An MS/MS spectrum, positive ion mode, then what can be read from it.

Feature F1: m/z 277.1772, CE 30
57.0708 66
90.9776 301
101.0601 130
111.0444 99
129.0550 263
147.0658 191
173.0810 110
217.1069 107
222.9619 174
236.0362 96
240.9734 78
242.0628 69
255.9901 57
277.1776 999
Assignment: No formula scored well. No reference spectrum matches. Retention 2.7 min.

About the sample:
Species named by the depositors: Reticulitermes speratus
Mass spectrometer: Q Exactive
Run details: tissue: Primary king midgut content; isolate: PKMC_MT548; organism: Reticulitermes speratus
